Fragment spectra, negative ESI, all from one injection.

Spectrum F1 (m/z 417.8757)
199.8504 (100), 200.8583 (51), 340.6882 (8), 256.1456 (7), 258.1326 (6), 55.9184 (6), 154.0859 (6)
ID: Likely inorganic or metal-containing ion. Observed at 2385 s. CE 21.5.

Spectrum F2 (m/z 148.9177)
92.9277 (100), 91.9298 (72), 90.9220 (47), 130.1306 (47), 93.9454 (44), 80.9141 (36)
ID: Likely inorganic or metal-containing ion. Observed at 2385 s. CE 21.5.

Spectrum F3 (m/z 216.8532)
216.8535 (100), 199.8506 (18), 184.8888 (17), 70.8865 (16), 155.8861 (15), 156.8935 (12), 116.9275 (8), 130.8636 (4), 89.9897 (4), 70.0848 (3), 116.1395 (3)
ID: Likely inorganic or metal-containing ion. Observed at 2386 s. CE 21.5.

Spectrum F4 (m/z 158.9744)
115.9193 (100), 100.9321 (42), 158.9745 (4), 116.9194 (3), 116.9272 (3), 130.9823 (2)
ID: Likely inorganic or metal-containing ion. Observed at 2386 s. CE 21.5.

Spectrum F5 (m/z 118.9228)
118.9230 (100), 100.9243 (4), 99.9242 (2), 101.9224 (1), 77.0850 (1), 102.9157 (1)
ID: Likely inorganic or metal-containing ion. Observed at 2387 s. CE 21.5.

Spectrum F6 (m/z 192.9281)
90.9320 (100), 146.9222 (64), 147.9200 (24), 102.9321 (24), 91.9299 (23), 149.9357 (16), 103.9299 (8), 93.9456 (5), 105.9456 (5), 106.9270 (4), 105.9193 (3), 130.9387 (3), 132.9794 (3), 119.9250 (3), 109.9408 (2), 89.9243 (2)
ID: Likely inorganic or metal-containing ion. Observed at 2388 s. CE 21.5.

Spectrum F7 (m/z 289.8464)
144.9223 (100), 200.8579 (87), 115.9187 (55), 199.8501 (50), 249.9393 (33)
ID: Likely inorganic or metal-containing ion. Observed at 2389 s. CE 21.5.

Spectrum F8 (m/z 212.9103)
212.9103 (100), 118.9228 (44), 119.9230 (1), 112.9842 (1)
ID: Likely inorganic or metal-containing ion. Observed at 2389 s. CE 21.5.

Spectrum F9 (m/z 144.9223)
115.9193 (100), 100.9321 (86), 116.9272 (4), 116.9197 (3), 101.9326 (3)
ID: Likely inorganic or metal-containing ion. Observed at 2390 s. CE 21.5.

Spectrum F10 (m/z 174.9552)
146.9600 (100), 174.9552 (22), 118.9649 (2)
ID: Reads as calcium adduct ion (CaC3H3O6-). Observed at 2390 s. CE 21.5.

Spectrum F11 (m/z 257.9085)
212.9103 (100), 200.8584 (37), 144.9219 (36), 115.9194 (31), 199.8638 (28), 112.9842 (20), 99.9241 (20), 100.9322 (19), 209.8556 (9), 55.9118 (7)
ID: Likely inorganic or metal-containing ion. Observed at 2391 s. CE 21.5.

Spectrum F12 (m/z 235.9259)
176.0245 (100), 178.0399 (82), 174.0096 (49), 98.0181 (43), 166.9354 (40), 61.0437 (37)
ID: Likely inorganic or metal-containing ion. A better scan would help confirm this. Observed at 2391 s. CE 21.5.

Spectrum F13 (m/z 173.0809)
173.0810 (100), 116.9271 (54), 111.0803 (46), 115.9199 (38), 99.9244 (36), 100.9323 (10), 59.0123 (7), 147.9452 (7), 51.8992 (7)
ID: Likely inorganic or metal-containing ion. Observed at 2391 s. CE 21.5.

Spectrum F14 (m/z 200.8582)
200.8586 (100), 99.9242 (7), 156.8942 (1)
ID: Likely inorganic or metal-containing ion. A better scan would help confirm this. Observed at 2392 s. CE 21.5.

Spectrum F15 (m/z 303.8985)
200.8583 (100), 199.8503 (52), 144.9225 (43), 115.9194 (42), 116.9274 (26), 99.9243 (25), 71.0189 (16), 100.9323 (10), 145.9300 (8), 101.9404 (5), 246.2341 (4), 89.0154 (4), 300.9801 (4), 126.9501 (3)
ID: Likely inorganic or metal-containing ion. Observed at 2393 s. CE 21.5.

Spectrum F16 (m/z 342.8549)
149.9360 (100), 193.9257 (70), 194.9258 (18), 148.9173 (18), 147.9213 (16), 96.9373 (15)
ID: Likely inorganic or metal-containing ion. Observed at 2393 s. CE 21.5.

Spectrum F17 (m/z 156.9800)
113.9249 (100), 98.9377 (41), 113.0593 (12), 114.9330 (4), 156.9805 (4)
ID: Likely inorganic or metal-containing ion. Observed at 2394 s. CE 21.5.

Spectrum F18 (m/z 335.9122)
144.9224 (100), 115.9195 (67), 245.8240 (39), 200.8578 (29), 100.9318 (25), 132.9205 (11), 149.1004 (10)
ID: Likely inorganic or metal-containing ion. Observed at 2394 s. CE 21.5.

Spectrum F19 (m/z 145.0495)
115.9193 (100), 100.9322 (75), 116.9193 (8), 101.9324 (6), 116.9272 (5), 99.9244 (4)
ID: Likely inorganic or metal-containing ion. The spectrum may be mixed. Observed at 2394 s. CE 21.5.

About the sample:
Organism or sample type: Solanum lycopersicum
Mass spectrometer: Thermo Q Exactive Plus Orbitrap
Preparation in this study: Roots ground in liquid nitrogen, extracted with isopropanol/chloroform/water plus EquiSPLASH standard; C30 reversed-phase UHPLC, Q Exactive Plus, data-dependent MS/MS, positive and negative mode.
Strain: Moneymaker
Material: roots
Method: C30 reversed phase, negative mode
Treatment: hypoxia (48 h waterlogging)
Extract: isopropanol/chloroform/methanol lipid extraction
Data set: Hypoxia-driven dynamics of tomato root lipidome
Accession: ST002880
